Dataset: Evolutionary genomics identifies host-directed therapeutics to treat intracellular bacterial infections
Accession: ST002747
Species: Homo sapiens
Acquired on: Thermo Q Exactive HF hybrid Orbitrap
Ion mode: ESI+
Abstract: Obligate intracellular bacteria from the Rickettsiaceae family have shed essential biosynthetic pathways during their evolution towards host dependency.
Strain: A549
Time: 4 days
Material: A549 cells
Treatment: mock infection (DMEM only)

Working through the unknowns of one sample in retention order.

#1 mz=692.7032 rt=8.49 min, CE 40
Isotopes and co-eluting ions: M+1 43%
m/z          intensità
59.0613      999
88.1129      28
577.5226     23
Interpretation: Small ions: 59.0613 C2H7N2+. Tentative formulas, best first: C44H90N3O2+, score 0.57.

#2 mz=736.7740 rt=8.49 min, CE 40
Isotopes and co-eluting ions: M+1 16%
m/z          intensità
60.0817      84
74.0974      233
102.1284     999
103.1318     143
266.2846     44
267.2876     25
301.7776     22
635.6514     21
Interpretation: Small ions: 102.1284 C6H16N+, 74.0974 C4H12N+, 60.0817 C3H10N+.

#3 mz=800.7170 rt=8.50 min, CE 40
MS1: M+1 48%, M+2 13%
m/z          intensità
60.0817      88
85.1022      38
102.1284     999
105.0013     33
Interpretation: Small ions: 102.1284 C6H16N+, 60.0817 C3H10N+.

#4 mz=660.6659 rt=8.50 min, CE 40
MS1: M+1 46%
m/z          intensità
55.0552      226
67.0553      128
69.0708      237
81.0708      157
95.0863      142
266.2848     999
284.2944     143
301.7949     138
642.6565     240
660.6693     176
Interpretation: Ion formula C44H86NO2+; adduct and structure open.

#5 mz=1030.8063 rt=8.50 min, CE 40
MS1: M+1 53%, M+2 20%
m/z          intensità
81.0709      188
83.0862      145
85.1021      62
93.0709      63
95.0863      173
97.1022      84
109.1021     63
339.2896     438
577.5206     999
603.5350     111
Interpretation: Small ions: 109.1021 C8H13+, 97.1022 C7H13+, 95.0863 C7H11+, 93.0709 C7H9+, 85.1021 C6H13+, 83.0862 C6H11+, 81.0709 C6H9+.

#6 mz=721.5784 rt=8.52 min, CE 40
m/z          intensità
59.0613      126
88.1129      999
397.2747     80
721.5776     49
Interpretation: Tentative composition C42H82NaO5S+. This ion alone may not settle the call. Much of the strong signal is not assigned to this ion. The spectrum may be mixed.

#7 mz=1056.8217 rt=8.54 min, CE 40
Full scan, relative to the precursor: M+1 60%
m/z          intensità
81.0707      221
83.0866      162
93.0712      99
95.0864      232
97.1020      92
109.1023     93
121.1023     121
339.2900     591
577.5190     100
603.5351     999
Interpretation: Small ions: 121.1023 C9H13+, 109.1023 C8H13+, 97.1020 C7H13+, 95.0864 C7H11+, 83.0866 C6H11+, 81.0707 C6H9+.

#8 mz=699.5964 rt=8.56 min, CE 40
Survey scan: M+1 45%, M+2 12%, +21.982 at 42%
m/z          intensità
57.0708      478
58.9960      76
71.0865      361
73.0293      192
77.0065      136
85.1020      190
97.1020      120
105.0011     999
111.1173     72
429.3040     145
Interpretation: Ion C42H83O5S+, likely [M+H]+ of C42H82O5S; structure open. (p = 0.72).
Peaks:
  m/z 111.1173 C8H15+
  m/z 105.0011 C3H5O2S+
  m/z 97.1020 C7H13+
  m/z 85.1020 C6H13+
  m/z 77.0065 C2H5OS+
  m/z 73.0293 C3H5O2+
  m/z 71.0865 C5H11+
  m/z 58.9960 C2H3S+
  m/z 57.0708 C4H9+
Candidates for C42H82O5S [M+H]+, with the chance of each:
  octadecyl 3-(3-octadecoxy-3-oxopropyl)sulfinylpropanoate, CCCCCCCCCCCCCCCCCCOC(=O)CCS(=O)CCC(=O)OCCCCCCCCCCCCCCCCCC: 0.26
  none of these: 0.74
